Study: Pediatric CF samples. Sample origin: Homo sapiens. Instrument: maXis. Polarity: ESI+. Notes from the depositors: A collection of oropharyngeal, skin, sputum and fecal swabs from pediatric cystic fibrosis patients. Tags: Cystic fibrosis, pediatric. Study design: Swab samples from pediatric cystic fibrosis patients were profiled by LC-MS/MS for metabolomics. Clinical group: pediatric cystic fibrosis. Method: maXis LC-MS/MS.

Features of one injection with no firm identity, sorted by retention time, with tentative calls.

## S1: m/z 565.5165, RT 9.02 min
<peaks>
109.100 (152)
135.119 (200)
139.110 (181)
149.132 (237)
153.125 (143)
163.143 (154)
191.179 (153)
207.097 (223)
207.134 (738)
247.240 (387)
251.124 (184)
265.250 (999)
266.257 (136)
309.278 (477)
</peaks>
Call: Best ion formula, uncertain: C36H69O4+. A better scan would help confirm this. Some main peaks are unassigned, so the spectrum may be mixed.

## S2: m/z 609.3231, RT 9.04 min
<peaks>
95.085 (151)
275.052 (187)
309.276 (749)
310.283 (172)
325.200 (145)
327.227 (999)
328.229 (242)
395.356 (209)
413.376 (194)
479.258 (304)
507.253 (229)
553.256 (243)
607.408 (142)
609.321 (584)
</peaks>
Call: Best ion formula, uncertain: C30H50NaO11+.
Fragment ions: 609.321: C30H50NaO11+ (precursor); 507.253: C25H40NaO9+; 479.258: C24H40NaO8+; 327.227: C20H32NaO2+; 325.200: C18H29O5+; 309.276: C18H38NaO2+; 275.052: C12H12NaO6+; 95.085: C7H11+

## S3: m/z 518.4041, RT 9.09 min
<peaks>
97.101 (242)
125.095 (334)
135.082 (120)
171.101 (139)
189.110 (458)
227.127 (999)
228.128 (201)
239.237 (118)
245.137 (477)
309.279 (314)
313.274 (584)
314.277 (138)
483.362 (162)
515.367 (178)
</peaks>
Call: Best ion formula, uncertain: C28H56NO7+.
Fragment ions: 313.274: C19H37O3+; 309.279: C20H37O2+; 245.137: C12H21O5+; 239.237: C16H31O+; 227.127: C12H19O4+; 171.101: C9H15O3+; 125.095: C8H13O+; 97.101: C7H13+

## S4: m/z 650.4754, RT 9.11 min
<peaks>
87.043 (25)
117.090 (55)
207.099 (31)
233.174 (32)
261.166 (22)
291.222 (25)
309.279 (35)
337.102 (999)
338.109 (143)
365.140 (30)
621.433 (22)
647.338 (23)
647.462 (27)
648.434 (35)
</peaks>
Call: Best ion formula, uncertain: C34H69NO8P+. A better scan would help confirm this.
Fragment ions: 337.102: C13H22O8P+; 117.090: C6H13O2+

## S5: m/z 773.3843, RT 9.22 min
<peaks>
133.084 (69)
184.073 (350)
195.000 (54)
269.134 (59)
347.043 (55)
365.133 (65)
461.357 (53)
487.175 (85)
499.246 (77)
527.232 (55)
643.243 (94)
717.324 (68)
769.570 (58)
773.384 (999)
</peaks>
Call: Neutral losses: C4H8 to 717.324. Formula: undetermined. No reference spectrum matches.

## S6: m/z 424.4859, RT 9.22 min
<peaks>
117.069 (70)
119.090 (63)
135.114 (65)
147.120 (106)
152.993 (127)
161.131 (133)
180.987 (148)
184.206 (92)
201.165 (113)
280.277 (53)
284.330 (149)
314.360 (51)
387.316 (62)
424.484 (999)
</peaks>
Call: Fragments with one fitting formula: 161.131 C12H17+, 117.069 C9H9+. Formula: undetermined. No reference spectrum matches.

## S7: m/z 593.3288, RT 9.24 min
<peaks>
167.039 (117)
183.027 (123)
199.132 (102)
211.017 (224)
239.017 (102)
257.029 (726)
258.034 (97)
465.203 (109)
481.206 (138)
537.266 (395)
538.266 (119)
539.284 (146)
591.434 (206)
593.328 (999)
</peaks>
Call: Neutral losses: C4H8 to 537.266. Formula: undetermined. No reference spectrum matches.

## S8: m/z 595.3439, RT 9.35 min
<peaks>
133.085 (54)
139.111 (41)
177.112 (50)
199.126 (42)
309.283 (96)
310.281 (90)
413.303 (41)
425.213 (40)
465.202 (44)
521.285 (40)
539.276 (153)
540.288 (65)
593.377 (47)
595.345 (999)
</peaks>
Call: Formula: undetermined. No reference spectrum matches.

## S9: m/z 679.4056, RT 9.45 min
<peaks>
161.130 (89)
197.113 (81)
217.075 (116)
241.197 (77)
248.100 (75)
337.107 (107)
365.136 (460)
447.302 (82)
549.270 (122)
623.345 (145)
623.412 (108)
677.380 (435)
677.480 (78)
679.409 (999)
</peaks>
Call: Neutral losses: C4H8 to 623.345. Formula: undetermined. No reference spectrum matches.

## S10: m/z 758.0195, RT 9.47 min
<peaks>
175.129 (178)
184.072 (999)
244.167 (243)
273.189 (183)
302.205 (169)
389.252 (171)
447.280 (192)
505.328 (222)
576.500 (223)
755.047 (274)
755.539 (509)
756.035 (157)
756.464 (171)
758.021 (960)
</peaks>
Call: Formula: undetermined. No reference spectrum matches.

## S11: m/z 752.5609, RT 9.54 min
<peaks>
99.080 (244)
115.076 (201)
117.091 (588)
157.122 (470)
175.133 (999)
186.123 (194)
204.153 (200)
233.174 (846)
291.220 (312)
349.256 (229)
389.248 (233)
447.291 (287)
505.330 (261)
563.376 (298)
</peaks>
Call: Best ion formula, uncertain: C43H79NO7P+. A better scan would help confirm this.
Fragment ions: 505.330: C29H48NO4P+•; 389.248: C27H33O2+; 291.220: C18H29NO2+•; 233.174: C12H25O4+; 175.133: C9H19O3+; 157.122: C9H17O2+; 117.091: C6H13O2+; 115.076: C6H11O2+; 99.080: C6H11O+

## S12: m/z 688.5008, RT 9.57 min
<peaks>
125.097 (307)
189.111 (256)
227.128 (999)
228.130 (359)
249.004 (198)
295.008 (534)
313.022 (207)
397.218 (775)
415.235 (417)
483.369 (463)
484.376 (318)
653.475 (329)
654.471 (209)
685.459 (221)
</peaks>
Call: Best ion formula, uncertain: C37H70NO10+. A better scan would help confirm this.

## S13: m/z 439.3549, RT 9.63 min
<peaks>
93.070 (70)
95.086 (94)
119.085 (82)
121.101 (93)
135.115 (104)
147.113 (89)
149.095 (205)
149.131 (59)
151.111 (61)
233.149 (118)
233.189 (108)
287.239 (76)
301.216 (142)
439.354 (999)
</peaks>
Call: Composition C30H47O2+; not identified further.

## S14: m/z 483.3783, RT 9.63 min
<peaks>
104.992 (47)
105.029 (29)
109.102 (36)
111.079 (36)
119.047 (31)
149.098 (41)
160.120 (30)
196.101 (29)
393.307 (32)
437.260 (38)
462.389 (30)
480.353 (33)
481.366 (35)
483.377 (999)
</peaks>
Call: Best ion formula, uncertain: C30H52NaO3+. A better scan would help confirm this.

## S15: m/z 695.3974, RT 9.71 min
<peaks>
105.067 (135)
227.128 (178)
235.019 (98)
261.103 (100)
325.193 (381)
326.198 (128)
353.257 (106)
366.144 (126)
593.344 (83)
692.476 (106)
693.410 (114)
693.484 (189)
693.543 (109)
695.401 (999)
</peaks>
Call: Formula: undetermined. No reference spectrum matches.
